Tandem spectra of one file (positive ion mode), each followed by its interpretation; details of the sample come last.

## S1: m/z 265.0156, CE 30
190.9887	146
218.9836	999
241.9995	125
Reads as metal adduct ion.

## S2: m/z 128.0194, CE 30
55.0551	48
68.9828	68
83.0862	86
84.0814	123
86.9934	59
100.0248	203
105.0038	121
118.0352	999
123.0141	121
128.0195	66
Reads as magnesium adduct ion (MgC3H6NO3+).

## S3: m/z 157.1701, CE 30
72.0814	262	C4H10N+ loss of C5H11N
86.0970	999	C5H12N+ loss of C4H9N
106.0172	61
124.0274	61
134.0117	40
140.1433	406	C9H18N+ loss of NH3
152.0221	60
157.1699	330	C9H21N2+ precursor
Likely formula C9H20N2 ([M+H]+, ion C9H21N2+).

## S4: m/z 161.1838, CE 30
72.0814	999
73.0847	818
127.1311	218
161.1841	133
Best ion formula, uncertain: C8H22N3+. What was isolated is the M+1 isotope of that ion.

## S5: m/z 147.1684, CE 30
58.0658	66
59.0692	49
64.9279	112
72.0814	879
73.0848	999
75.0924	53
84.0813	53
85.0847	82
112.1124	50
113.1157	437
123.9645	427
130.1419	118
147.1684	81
Ion formula C7H20N3+; adduct and structure open. What was isolated is the M+1 isotope of that ion.

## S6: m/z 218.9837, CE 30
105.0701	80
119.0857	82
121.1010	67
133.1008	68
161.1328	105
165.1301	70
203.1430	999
No confident formula. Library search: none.

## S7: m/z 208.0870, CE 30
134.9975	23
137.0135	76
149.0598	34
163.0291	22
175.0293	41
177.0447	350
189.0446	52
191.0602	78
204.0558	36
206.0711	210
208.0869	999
Neutral losses: NH3 to 191.0602, CH5N to 177.0447. No confident formula. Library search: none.

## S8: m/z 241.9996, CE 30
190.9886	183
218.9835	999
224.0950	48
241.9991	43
Reads as inorganic or metal-containing ion.

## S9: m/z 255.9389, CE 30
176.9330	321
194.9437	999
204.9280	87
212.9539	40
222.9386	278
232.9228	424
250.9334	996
Reads as inorganic or metal-containing ion.
